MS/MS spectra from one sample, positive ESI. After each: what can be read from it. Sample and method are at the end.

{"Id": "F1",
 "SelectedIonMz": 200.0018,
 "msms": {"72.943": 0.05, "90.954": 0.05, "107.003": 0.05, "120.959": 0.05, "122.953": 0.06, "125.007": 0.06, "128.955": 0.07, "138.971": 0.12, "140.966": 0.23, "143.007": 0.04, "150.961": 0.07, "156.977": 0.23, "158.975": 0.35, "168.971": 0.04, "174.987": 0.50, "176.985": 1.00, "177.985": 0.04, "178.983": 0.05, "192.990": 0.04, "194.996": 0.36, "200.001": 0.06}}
Likely inorganic or metal-containing ion. Confidence 0.80. Elutes at 10 s.

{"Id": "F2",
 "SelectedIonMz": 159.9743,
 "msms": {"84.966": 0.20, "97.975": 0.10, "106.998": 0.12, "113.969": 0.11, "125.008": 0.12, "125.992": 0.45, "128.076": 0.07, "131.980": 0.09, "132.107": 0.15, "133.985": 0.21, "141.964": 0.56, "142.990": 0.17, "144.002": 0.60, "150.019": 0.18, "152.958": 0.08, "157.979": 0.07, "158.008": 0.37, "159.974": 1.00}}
Neutral losses: H2O to 141.964, CO to 131.980, CH2O2 to 113.969. Formula: undetermined. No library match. Elutes at 9 s.

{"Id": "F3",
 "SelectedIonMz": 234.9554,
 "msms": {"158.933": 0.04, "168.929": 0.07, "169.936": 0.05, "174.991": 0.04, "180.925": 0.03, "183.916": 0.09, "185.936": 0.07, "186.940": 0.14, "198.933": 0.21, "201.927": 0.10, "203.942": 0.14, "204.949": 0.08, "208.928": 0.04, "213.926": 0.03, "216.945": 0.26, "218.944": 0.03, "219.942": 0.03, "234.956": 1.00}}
Likely inorganic or metal-containing ion. Confidence 0.80. Elutes at 10 s.

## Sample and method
Source: Mus musculus
MS platform: impact
Run details: infection phase: post; latitude and longitude as deposited: 32.84 N, 117.26 W; time: day 21 post-infection; extract: 50% methanol; health: Chagas disease (infected); treatment: Trypanosoma cruzi infection (CL+Luc); method: LC-MS C18 positive ESI, maXis Impact; material: feces
Keywords: Chagas, fecal, Trypanosoma cruzi
